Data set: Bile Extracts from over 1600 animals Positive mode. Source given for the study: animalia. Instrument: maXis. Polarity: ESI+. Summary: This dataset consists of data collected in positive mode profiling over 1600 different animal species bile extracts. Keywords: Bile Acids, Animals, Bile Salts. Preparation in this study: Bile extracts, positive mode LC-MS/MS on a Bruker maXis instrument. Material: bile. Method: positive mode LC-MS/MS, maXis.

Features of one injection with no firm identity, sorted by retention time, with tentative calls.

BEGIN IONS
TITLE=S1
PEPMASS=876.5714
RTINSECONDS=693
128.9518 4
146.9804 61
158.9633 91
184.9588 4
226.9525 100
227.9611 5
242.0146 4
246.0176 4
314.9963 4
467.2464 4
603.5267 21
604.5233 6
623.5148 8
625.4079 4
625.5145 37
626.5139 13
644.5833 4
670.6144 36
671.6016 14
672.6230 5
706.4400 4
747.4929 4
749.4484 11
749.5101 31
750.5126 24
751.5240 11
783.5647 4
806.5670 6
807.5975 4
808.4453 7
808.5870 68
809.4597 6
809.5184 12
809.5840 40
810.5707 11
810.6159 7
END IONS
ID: Ion formula probably C47H84NNaO10P+. This ion alone may not settle the call.

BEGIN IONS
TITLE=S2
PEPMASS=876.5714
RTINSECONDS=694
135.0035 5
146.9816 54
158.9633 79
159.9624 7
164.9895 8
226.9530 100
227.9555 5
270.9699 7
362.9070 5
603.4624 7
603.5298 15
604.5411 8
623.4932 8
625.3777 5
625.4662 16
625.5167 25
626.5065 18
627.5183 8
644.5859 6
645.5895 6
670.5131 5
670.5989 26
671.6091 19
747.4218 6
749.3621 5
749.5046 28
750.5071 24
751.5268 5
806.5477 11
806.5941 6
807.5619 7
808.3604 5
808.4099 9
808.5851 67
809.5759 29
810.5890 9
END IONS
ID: Ion formula probably C47H84NNaO10P+. This ion alone may not settle the call. (p = 0.72).
Peak assignments: m/z 747.4218 C39H65NaO10P+; m/z 749.5046 C41H75NaO8P+

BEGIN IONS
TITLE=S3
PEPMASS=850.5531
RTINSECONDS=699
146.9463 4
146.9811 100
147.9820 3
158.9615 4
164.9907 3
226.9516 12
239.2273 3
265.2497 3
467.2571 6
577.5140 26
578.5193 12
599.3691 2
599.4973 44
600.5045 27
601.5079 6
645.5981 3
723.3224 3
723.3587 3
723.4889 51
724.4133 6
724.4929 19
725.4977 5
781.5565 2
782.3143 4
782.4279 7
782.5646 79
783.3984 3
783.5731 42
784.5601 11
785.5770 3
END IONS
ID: Ion formula probably C45H82NNaO10P+. This ion alone may not settle the call. (p = 0.54).
Peak assignments: m/z 600.5045 C33H72NNaO4P+; m/z 723.4889 C39H73NaO8P+; m/z 724.4133 C36H64NNaO10P+; m/z 783.5731 C44H82NO8P+•

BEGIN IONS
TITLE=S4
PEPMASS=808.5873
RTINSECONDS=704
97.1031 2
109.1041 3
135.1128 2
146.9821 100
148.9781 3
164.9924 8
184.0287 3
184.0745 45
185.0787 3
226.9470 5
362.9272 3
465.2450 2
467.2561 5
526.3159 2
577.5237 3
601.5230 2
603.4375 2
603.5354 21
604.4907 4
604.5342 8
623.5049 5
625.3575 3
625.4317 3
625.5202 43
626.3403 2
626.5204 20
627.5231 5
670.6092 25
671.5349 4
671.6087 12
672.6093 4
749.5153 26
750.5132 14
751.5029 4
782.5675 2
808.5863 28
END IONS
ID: The ion is C44H84NNaO8P+. Class: Glycerophospholipids. (p = 0.95).
Peak assignments: m/z 164.9924 C2H7NaO5P+; m/z 184.0745 C12H10NO+; m/z 623.5049 C41H67O4+; m/z 626.5204 C35H74NNaO4P+; m/z 670.6092 C42H81NNaO3+; m/z 671.6087 C41H84O4P+; m/z 750.5132 C41H76NaO8P+•; m/z 808.5863 C44H84NNaO8P+ (precursor)

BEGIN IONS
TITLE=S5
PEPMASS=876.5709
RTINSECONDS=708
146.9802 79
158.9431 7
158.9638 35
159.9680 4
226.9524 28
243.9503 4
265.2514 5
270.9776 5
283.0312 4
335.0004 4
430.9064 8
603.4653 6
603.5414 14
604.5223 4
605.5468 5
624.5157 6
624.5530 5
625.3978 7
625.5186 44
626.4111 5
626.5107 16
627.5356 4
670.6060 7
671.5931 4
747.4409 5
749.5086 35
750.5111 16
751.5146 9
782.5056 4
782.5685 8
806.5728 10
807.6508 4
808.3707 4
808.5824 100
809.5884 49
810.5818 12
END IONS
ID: Ion formula probably C47H84NNaO10P+. This ion alone may not settle the call. (p = 0.86).
Peak assignments: m/z 243.9503 C3H3NO10P+; m/z 626.4111 C32H62NNaO7P+

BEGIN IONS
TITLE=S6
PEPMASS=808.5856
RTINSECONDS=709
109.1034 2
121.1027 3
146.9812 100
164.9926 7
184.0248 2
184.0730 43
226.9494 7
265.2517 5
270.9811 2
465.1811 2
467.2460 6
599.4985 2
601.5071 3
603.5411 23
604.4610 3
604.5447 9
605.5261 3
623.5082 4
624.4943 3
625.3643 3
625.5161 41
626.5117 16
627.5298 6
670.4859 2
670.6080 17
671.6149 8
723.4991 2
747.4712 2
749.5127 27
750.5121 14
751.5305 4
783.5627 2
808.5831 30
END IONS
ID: The ion is C46H83NO8P+.

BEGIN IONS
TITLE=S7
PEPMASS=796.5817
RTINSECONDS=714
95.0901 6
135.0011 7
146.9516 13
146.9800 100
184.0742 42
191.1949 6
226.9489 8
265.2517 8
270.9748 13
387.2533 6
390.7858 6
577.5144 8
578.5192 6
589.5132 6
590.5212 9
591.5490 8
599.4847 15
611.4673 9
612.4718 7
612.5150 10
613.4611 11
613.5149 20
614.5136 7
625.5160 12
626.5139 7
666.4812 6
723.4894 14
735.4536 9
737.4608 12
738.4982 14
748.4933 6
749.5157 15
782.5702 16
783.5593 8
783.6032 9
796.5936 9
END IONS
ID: Ion formula probably C45H83NO8P+.

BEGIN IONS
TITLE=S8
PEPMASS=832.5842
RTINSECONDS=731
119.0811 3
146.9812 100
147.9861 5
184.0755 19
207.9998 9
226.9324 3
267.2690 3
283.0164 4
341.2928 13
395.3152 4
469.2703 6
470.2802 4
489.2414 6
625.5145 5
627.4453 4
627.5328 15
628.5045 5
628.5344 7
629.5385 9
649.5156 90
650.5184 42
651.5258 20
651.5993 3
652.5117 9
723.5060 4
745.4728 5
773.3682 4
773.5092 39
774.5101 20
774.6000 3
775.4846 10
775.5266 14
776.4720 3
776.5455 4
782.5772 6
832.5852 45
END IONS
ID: Ion formula probably C46H84NNaO8P+. Class: Glycerophospholipids. (p = 0.77).
Peak assignments: m/z 184.0755 C12H10NO+; m/z 745.4728 C41H71NaO8P+ (C5H13N lost); m/z 773.5092 C43H75NaO8P+ (C3H9N lost); m/z 774.5101 C43H76NaO8P+•; m/z 775.5266 C43H77NaO8P+ (C3H7N lost); m/z 832.5852 C46H84NNaO8P+ (precursor)

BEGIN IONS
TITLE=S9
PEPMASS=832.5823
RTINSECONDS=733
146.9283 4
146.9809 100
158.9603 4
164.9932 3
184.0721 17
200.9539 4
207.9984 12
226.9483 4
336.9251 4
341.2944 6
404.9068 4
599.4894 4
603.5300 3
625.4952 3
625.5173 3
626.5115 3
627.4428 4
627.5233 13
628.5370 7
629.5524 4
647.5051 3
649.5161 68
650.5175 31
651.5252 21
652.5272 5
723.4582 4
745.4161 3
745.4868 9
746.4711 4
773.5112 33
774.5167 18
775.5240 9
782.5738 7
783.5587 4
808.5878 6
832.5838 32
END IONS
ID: Ion formula probably C46H84NNaO8P+. Class: Glycerophospholipids. (p = 0.77).
Peak assignments: m/z 207.9984 C3H8NNaO6P+; m/z 773.5112 C43H75NaO8P+ (C3H9N lost); m/z 774.5167 C43H76NaO8P+•; m/z 775.5240 C43H77NaO8P+ (C3H7N lost); m/z 782.5738 C44H81NO8P+ (C2H3Na lost); m/z 808.5878 C46H83NO8P+ (HNa lost); m/z 832.5838 C46H84NNaO8P+ (precursor)

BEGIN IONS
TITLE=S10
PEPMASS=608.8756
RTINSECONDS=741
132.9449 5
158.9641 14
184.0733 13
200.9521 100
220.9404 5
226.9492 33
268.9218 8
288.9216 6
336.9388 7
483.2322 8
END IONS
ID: Likely inorganic or metal-containing ion. (p = 0.80)
